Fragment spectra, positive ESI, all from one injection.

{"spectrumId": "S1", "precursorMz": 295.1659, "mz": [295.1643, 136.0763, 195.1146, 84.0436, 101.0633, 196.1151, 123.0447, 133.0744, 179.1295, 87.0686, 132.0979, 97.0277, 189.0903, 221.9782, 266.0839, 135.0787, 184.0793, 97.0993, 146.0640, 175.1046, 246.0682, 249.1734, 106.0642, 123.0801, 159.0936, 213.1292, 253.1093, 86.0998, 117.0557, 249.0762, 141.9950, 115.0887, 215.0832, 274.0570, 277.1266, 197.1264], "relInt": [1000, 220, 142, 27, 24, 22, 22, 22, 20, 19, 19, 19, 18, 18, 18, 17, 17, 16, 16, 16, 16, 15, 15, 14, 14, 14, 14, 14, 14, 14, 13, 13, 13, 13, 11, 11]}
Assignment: Ion C15H23N2O4+, likely [M+H]+ of C15H22N2O4; structure open. RT 134 s.
Chance of each structure for C15H22N2O4 [M+H]+: H-Tyr-Leu-OH, CC(C)CC(NC(=O)C(N)Cc1ccc(O)cc1)C(=O)O: 7% | H-Tyr-Ile-OH, CCC(C)C(NC(=O)C(N)Cc1ccc(O)cc1)C(=O)O: 3% | other: 90%
Peaks: 84.0436 C4H6NO+ | 97.0277 C5H5O2+ | 106.0642 C7H8N+ | 123.0447 C7H7O2+ | 123.0801 C8H11O+ | 136.0763 C8H10NO+ | 189.0903 C12H13O2+ | 295.1643 C15H23N2O4+ (precursor)

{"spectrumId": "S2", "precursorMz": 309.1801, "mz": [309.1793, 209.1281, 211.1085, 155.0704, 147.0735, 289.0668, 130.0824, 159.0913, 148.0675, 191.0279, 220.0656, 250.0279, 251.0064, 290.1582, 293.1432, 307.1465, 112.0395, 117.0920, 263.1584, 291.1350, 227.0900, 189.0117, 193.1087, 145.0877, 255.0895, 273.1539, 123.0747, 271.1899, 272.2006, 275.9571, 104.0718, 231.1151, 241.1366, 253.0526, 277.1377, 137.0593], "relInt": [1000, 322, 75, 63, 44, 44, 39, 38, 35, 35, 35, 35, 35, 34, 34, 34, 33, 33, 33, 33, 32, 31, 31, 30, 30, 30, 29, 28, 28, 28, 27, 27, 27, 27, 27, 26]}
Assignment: Ion formula probably C16H25N2O4+. A better scan would help confirm this. RT 143 s.
Peaks: 112.0395 C5H6NO2+ | 117.0920 C6H13O2+ | 137.0593 C8H9O2+ | 155.0704 C8H11O3+ | 159.0913 C10H11N2+ | 209.1281 C11H17N2O2+ | 211.1085 C10H15N2O3+ | 309.1793 C16H25N2O4+ (precursor)

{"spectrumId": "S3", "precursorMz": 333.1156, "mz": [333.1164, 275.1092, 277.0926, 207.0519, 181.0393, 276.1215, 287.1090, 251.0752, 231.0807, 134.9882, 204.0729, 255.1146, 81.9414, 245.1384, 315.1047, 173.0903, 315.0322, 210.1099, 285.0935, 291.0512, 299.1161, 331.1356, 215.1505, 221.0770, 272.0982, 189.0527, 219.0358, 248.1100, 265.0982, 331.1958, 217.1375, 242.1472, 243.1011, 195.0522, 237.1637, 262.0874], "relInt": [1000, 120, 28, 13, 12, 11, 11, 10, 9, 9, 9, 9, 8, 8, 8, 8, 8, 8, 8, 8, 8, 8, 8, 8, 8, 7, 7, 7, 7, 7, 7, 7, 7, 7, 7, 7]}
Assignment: Ion formula probably C12H22NaO9+. RT 129 s.
Peaks: 251.0752 C9H15O8+ | 275.1092 C10H20NaO7+ | 277.0926 C11H17O8+ | 285.0935 C11H18NaO7+ | 287.1090 C11H20NaO7+ | 315.1047 C12H20NaO8+ | 333.1164 C12H22NaO9+ (precursor)

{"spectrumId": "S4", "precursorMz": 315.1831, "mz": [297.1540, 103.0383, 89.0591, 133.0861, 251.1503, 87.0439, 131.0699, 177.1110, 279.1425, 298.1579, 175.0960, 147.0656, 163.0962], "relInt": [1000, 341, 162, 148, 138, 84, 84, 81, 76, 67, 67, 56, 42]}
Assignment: Reads as magnesium adduct ion (MgC15H31O3S+). RT 128 s.

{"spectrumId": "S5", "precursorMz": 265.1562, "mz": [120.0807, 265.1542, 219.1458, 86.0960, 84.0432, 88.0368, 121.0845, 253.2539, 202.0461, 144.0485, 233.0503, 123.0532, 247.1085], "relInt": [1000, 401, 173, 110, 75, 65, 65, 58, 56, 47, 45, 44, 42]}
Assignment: Composition C14H21N2O3+; not identified further. A better scan would help confirm this. RT 126 s.
Peaks: 86.0960 C5H12N+ | 120.0807 C8H10N+ | 265.1542 C14H21N2O3+ (precursor)

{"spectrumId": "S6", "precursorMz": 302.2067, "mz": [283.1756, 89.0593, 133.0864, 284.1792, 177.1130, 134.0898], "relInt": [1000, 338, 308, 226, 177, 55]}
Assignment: Reads as magnesium adduct ion (MgC16H31O2Na+). RT 128 s.

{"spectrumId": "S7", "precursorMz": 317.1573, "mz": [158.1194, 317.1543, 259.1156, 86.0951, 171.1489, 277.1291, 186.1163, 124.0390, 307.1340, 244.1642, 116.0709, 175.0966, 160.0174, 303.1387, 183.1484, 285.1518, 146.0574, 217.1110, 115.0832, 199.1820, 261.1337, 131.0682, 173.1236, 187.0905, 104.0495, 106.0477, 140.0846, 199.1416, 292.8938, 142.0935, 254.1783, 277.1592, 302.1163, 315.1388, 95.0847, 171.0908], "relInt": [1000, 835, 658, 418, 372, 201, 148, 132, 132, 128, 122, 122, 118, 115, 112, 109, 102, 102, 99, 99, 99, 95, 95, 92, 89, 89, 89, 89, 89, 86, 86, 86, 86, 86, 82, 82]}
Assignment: Small ions: 124.0390 C6H6NO2+, 116.0709 C5H10NO2+, 104.0495 C7H6N+. RT 133 s.

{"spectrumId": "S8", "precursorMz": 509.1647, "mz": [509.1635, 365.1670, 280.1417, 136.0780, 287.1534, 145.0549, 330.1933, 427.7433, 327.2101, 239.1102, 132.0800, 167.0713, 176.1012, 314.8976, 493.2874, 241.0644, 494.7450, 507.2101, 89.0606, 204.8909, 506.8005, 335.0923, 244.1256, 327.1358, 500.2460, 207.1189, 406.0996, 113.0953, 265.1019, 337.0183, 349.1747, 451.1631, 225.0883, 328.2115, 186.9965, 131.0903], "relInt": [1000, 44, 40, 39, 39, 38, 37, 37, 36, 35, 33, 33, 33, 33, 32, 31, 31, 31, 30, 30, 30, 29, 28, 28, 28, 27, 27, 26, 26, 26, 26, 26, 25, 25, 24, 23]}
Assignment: Ion formula probably C22H30NaO12+. A better scan would help confirm this. RT 135 s.

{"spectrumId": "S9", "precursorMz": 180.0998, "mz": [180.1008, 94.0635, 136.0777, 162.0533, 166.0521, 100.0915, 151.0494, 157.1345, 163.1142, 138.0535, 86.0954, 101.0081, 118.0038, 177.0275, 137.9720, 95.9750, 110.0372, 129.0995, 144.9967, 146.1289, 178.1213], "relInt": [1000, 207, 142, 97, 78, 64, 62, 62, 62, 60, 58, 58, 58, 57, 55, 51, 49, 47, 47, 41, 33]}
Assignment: Ion formula probably C8H15NNaO2+. A better scan would help confirm this. RT 135 s.

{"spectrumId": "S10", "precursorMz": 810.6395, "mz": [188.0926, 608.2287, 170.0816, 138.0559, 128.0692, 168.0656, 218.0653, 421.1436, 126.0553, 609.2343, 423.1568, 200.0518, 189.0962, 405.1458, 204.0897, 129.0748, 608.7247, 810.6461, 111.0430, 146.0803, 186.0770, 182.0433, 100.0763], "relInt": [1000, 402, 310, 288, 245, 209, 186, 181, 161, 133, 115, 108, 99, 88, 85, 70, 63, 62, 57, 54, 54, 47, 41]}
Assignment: Small ions: 170.0816 C8H12NO3+, 168.0656 C8H10NO3+, 126.0553 C6H8NO2+. RT 124 s.

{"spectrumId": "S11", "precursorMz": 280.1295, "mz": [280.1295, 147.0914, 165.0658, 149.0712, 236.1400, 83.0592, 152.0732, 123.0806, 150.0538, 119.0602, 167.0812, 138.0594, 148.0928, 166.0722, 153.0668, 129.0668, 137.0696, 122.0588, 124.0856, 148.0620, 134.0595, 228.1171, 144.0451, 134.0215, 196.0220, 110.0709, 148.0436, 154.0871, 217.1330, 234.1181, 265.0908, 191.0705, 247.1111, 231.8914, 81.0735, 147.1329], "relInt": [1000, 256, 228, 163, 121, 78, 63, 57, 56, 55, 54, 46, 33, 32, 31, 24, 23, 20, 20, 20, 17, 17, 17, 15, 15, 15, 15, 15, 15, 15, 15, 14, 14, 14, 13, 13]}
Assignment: Composition C13H18N3O4+; not identified further. A better scan would help confirm this. RT 136 s.
Chance of each structure for C13H17N3O4 [M+H]+: Cc1ncc(CO)c(C=NN2CCCC2C(=O)O)c1O (in silico): 10% | other: 90%
Peaks: 110.0709 C5H8N3+ | 119.0602 C7H7N2+ | 123.0806 C8H11O+ | 129.0668 C5H9N2O2+ | 134.0595 C8H8NO+ | 144.0451 C9H6NO+ | 147.0914 C9H11N2+ | 149.0712 C8H9N2O+ | 153.0668 C7H9N2O2+ | 154.0871 C8H12NO2+ | 165.0658 C8H9N2O2+ | 167.0812 C8H11N2O2+ | 191.0705 C11H11O3+ | 236.1400 C12H18N3O2+ | 280.1295 C13H18N3O4+ (precursor)

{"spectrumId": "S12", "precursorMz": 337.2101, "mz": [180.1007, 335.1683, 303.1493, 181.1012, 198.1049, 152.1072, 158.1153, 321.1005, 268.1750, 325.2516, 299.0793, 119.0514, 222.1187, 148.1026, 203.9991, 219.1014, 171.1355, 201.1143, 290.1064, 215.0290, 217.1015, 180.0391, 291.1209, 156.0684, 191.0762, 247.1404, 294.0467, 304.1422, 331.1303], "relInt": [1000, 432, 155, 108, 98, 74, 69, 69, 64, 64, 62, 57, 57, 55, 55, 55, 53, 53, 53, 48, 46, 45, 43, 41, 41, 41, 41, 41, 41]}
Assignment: Composition C16H30N2NaO4+; not identified further. A better scan would help confirm this. RT 134 s.

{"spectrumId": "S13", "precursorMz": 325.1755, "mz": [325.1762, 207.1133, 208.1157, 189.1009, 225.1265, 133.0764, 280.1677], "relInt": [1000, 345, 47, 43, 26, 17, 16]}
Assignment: Ion C16H25N2O5+, likely [M+H]+ of C16H24N2O5; structure open. A better scan would help confirm this. RT 132 s.
Peaks: 133.0764 C8H9N2+ | 207.1133 C11H15N2O2+

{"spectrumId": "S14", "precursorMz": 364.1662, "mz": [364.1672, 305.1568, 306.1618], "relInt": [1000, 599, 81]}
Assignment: Composition C21H22N3O3+; not identified further. A better scan would help confirm this. RT 142 s.

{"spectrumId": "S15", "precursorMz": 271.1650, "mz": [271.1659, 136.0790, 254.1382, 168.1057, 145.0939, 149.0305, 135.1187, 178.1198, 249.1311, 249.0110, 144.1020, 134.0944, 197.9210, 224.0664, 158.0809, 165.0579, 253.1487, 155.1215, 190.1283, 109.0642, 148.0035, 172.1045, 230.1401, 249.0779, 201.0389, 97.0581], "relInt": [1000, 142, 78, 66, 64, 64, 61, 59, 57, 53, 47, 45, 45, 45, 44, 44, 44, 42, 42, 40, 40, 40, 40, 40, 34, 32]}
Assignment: Mass differences fit NH3 to 254.1382. Small ions: 158.0809 C7H12NO3+, 144.1020 C7H14NO2+. RT 131 s.

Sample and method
Organism: Homo sapiens
MS platform: maXis
Study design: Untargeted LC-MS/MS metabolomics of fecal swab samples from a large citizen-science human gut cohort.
Material: feces
Clinical group: healthy
Extract: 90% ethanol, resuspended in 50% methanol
Study: AmericanGut3K dataset
